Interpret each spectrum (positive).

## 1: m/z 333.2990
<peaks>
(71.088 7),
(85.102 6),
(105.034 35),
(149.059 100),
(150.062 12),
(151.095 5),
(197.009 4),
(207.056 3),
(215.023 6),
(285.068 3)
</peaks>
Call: Ion C19H41O4+, likely [M+H]+ of C19H40O4; structure open. Eluted at 7.3 min.

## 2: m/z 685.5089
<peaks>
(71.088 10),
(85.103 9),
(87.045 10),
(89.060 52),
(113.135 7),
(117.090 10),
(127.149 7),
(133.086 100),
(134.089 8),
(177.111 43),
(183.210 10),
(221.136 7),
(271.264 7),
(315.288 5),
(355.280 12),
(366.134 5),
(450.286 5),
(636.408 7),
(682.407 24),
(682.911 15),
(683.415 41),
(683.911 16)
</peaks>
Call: Ion C35H73O12+, likely [M+H]+ of C35H72O12; structure open. Eluted at 7.3 min.
Structure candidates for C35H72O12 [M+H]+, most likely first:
CCCCCCCCCCCCCOCCOCCOCCOCCOCCOCCOCCOCCOCCOCCOCCO (42%)
CC(C)CCCCCCCCCCOCCOCCOCCOCCOCCOCCOCCOCCOCCOCCOCCO (5%)
other (53%)
Peak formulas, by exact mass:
85.103: C6H13+
87.045: C4H7O2+
89.060: C4H9O2+
117.090: C6H13O2+
127.149: C9H19+
133.086: C6H13O3+
177.111: C8H17O4+
183.210: C13H27+
221.136: C10H21O5+
271.264: C17H35O2+
315.288: C19H39O3+
355.280: C21H39O4+

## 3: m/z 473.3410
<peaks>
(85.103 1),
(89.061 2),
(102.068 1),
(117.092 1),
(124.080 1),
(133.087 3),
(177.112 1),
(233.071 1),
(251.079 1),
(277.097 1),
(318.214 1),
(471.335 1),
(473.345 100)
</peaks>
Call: Ion C24H50NaO7+, likely [M+Na]+ of C24H50O7; structure open. A better scan would help confirm this. Eluted at 7.4 min.
Structure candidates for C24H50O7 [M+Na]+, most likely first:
Hexaethylene glycol monododecyl ether, CCCCCCCCCCCCOCCOCCOCCOCCOCCOCCO (33%)
other (67%)
Peak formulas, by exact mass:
85.103: C6H13+
117.092: C6H13O2+
473.345: C24H50NaO7+ precursor

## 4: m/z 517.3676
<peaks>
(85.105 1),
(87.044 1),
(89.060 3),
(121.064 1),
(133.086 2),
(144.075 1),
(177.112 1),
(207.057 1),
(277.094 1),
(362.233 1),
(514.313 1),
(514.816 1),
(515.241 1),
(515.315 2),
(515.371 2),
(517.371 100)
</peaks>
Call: Composition C26H54NaO8+; not identified further. Another ion of the same compound would help confirm this. Eluted at 7.4 min.

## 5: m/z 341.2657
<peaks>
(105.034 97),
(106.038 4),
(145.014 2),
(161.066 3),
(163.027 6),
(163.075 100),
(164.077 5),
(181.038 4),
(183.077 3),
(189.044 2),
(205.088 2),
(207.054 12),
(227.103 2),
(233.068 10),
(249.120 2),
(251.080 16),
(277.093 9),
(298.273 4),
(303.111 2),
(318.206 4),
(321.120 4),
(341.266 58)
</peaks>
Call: Tentative formulas, best first: C20H37O4+ 0.09. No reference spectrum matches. Eluted at 7.4 min.

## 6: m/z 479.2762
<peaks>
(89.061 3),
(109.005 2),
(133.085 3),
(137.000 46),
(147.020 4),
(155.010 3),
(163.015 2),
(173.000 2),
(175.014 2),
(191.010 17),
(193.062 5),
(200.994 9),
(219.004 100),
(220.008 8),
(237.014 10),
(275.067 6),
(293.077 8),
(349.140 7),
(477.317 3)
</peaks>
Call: Tentative formulas, best first: C23H44O8P+ 0.41. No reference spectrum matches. Eluted at 7.4 min.

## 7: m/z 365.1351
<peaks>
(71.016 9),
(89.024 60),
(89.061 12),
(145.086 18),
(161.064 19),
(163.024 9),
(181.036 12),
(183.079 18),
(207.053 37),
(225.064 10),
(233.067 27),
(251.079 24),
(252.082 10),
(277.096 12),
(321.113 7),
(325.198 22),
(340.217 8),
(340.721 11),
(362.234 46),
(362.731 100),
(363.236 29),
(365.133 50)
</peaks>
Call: Best ion formula, uncertain: C20H22NaO5+. A better scan would help confirm this. Some main peaks are unassigned, so the spectrum may be mixed. Eluted at 7.4 min.

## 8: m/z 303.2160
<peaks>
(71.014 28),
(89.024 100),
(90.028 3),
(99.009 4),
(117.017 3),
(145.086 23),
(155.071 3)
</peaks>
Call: Tentatively dibutyl 2-butoxybutanedioate, CCCCOC(=O)CC(OCCCC)C(=O)OCCCC (C16H30O5, [M+H]+). Eluted at 7.5 min.
Structure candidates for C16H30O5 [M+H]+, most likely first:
dibutyl 2-butoxybutanedioate, CCCCOC(=O)CC(OCCCC)C(=O)OCCCC (58%)
bis(2-methylpropyl) 2-(2-methylpropoxy)butanedioate, CC(C)COC(=O)CC(OCC(C)C)C(=O)OCC(C)C (9%)
other (33%)
Peak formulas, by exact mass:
71.014: C3H3O2+
89.024: C3H5O3+
99.009: C4H3O3+
145.086: C7H13O3+

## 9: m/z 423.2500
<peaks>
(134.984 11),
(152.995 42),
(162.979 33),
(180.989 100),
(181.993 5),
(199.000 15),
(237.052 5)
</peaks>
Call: Tentatively dibutyl 2-dibutoxyphosphorylbutanedioate, CCCCOC(=O)CC(C(=O)OCCCC)P(=O)(OCCCC)OCCCC (C20H39O7P, [M+H]+). Likely class: Organic phosphonic acids and derivatives. Eluted at 7.5 min.
Structure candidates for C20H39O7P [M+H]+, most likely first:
dibutyl 2-dibutoxyphosphorylbutanedioate, CCCCOC(=O)CC(C(=O)OCCCC)P(=O)(OCCCC)OCCCC (64%)
other (36%)
Peak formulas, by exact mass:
134.984: C3H4O4P+
152.995: C3H6O5P+
162.979: C4H4O5P+
180.989: C4H6O6P+
199.000: C4H8O7P+
237.052: C8H14O6P+

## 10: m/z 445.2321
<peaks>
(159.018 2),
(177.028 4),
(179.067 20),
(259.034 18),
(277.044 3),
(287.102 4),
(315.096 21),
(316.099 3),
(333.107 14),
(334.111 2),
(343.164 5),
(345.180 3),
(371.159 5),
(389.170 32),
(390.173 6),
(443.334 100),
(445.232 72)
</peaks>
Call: Best ion formula, uncertain: C20H39NaO7P+. Likely class: Organic phosphonic acids and derivatives. Eluted at 7.5 min.
Peak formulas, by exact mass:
177.028: C4H11NaO4P+
179.067: C8H12NaO3+
259.034: C8H13NaO6P+
287.102: C11H21NaO5P+
315.096: C12H21NaO6P+
333.107: C12H23NaO7P+
371.159: C16H29NaO6P+ (C4H10O lost)
389.170: C16H31NaO7P+ (C4H8 lost)
445.232: C20H39NaO7P+ precursor

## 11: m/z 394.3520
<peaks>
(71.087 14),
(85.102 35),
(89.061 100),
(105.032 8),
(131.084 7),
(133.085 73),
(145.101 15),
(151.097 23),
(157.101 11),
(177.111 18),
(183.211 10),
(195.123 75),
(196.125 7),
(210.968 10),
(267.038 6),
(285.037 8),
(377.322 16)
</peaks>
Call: Ion C21H48NO5+, likely [M+NH4]+ of C21H44O5; structure open. Likely class: Organooxygen compounds. A better scan would help confirm this. Eluted at 7.5 min.
Structure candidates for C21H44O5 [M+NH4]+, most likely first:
2-[2-[2-(2-tridecoxyethoxy)ethoxy]ethoxy]ethanol, CCCCCCCCCCCCCOCCOCCOCCOCCO (12%)
2-[2-[2-(2-tridecan-7-yloxyethoxy)ethoxy]ethoxy]ethanol, CCCCCCC(CCCCCC)OCCOCCOCCOCCO (6%)
CCCCCCCCCCCC(C)OCCOCCOCCOCCO (in silico) (4%)
other (78%)
Peak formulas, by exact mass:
71.087: C5H11+
85.102: C6H13+
131.084: C10H11+
145.101: C11H13+
151.097: C6H15O4+
183.211: C13H27+
195.123: C8H19O5+
377.322: C21H45O5+ (NH3 lost)

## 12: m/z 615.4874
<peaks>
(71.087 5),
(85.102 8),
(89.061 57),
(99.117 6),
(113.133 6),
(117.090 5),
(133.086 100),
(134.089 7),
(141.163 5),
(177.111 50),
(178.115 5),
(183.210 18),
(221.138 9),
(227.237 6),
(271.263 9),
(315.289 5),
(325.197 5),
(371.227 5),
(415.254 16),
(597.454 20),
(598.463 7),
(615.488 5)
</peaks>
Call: Small ions: 113.133 C8H17+, 99.117 C7H15+, 89.061 C4H9O2+, 85.102 C6H13+. Commonly read as 89.061 (polyethylene glycol unit), though other structures fit. No confident formula. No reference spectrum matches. Eluted at 7.6 min.

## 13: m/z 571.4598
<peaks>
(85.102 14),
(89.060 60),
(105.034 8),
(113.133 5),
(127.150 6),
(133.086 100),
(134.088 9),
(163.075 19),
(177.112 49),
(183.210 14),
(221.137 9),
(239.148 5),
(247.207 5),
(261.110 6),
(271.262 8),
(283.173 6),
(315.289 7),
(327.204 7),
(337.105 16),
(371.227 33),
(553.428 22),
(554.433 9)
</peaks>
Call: Small ions: 127.150 C9H19+, 113.133 C8H17+, 89.060 C4H9O2+, 85.102 C6H13+. Commonly read as 89.060 (polyethylene glycol unit), though other structures fit. No confident formula. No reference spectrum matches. Eluted at 7.6 min.

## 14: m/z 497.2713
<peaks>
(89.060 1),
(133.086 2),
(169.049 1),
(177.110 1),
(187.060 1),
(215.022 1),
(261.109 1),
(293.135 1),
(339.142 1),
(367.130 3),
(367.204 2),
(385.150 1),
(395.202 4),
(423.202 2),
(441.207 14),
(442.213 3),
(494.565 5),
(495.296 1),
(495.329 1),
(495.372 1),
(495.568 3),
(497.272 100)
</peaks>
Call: Best ion formula, uncertain: C24H42NaO9+. A better scan would help confirm this. Eluted at 7.7 min.
Peak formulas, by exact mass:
89.060: C4H9O2+
133.086: C6H13O3+
169.049: C8H9O4+
177.110: C8H17O4+
187.060: C8H11O5+
293.135: C14H22NaO5+
339.142: C15H24NaO7+
385.150: C16H26NaO9+
423.202: C20H32NaO8+ (C4H10O lost)
441.207: C20H34NaO9+ (C4H8 lost)
497.272: C24H42NaO9+ precursor

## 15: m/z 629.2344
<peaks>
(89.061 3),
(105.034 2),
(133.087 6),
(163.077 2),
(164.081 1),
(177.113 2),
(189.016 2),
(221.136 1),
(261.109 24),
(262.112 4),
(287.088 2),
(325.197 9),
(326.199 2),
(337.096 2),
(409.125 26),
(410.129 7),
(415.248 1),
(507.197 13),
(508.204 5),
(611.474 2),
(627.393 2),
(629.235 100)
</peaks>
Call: Best ion formula, uncertain: C34H38NaO10+. Eluted at 7.8 min.
Peak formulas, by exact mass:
105.034: C7H5O+
629.235: C34H38NaO10+ precursor

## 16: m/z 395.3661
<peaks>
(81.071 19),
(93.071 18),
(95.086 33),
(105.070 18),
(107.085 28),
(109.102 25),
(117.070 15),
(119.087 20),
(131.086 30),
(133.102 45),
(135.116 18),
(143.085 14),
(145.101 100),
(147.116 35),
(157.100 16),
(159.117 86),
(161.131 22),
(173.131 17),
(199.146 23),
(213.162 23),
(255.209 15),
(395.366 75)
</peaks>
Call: Best ion formula, uncertain: C29H47+. Likely class: Steroids and steroid derivatives. Eluted at 7.8 min.
Structure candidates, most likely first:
Ikshusterol, CCC(CCC(C)C1CCC2C3C(O)C=C4CC(O)CCC4(C)C3CCC12C)C(C)C as [M+H-2H2O]+ (19%)
Stigmast-4-ene-3,6-diol, CCC(CCC(C)C1CCC2C3CC(O)C4=CC(O)CCC4(C)C3CCC12C)C(C)C as [M+H-2H2O]+ (4%)
CCC(CCC(C)C1CCC2C3C=CC4=CC=CCC4(C)C3CCC12C)C(C)C as [M+H]+ (4%)
other (73%)
Peak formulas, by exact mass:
81.071: C6H9+
93.071: C7H9+
95.086: C7H11+
105.070: C8H9+
107.085: C8H11+
109.102: C8H13+
117.070: C9H9+
119.087: C9H11+
131.086: C10H11+
133.102: C10H13+
135.116: C10H15+
143.085: C11H11+
145.101: C11H13+
147.116: C11H15+
157.100: C12H13+
159.117: C12H15+
161.131: C12H17+
173.131: C13H17+
199.146: C15H19+
213.162: C16H21+
255.209: C19H27+
395.366: C29H47+ precursor

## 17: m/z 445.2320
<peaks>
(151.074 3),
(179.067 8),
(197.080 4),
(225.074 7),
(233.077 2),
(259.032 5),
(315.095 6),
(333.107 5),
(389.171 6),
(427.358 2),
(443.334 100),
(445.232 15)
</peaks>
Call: Best ion formula, uncertain: C20H39NaO7P+. Some main peaks are unassigned, so the spectrum may be mixed. Eluted at 7.8 min.

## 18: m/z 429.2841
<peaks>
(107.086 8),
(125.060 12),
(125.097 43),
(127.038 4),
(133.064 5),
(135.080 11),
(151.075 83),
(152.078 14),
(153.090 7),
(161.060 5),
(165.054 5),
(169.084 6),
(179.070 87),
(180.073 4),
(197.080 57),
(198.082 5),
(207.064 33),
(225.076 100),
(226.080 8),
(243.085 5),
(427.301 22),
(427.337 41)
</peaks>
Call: Ion C23H41O7+, likely [M+H]+ of C23H40O7; structure open. A better scan would help confirm this. Eluted at 7.9 min.
Peak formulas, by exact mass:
107.086: C8H11+
125.060: C7H9O2+
125.097: C8H13O+
127.038: C6H7O3+
133.064: C9H9O+
135.080: C9H11O+
151.075: C9H11O2+
153.090: C9H13O2+
161.060: C10H9O2+
165.054: C9H9O3+
169.084: C9H13O3+
179.070: C10H11O3+
197.080: C10H13O4+
207.064: C11H11O4+
225.076: C11H13O5+
243.085: C11H15O6+

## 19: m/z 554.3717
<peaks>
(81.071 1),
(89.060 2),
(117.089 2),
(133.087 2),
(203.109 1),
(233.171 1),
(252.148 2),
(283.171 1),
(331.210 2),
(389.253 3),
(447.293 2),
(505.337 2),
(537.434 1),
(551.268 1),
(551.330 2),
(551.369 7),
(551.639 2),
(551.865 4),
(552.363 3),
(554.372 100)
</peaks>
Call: Small ions: 89.060 C4H9O2+, 81.071 C6H9+. Commonly read as 89.060 (polyethylene glycol unit), though other structures fit. No confident formula. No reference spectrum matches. Eluted at 7.9 min.

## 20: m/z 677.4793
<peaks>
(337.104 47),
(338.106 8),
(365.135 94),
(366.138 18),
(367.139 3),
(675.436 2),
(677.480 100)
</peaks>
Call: Best ion formula, uncertain: C34H70NaO11+. Another ion of the same compound would help confirm this. Eluted at 8.0 min.

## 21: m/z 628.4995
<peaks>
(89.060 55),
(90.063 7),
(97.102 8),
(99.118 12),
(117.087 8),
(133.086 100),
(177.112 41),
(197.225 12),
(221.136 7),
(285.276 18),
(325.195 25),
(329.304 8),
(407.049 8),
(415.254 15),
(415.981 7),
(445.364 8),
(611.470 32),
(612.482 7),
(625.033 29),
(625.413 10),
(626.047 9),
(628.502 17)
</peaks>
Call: Ion C32H70NO10+, likely [M+NH4]+ of C32H66O10; structure open. A better scan would help confirm this. Eluted at 8.1 min.
Structure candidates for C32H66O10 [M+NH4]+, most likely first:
CCCCCCCCCCCCCCOCCOCCOCCOCCOCCOCCOCCOCCOCCO (35%)
CCCCCCCCOCCOCCOCCOCCOCCOCCOCCOCCOCCOCCCCCC (4%)
CCCCCCCOCCOCCOCCOCCOCCOCCOCCOCCOCCOCCCCCCC (4%)
other (57%)
Peak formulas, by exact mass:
89.060: C4H9O2+
97.102: C7H13+
99.118: C7H15+
133.086: C6H13O3+
177.112: C8H17O4+
197.225: C14H29+
221.136: C10H21O5+
285.276: C18H37O2+
329.304: C20H41O3+
415.254: C18H39O10+
611.470: C32H67O10+ (NH3 lost)
628.502: C32H70NO10+ precursor

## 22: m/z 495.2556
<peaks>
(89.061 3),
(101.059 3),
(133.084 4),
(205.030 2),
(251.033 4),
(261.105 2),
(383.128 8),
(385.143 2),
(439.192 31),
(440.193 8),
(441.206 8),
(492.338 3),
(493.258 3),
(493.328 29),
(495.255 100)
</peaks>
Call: Precursor loses C4H8 to 439.192. Small ions: 89.061 C4H9O2+. No confident formula. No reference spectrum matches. Eluted at 8.1 min.

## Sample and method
Sample origin: Homo sapiens
Mass spectrometer: maXis
Study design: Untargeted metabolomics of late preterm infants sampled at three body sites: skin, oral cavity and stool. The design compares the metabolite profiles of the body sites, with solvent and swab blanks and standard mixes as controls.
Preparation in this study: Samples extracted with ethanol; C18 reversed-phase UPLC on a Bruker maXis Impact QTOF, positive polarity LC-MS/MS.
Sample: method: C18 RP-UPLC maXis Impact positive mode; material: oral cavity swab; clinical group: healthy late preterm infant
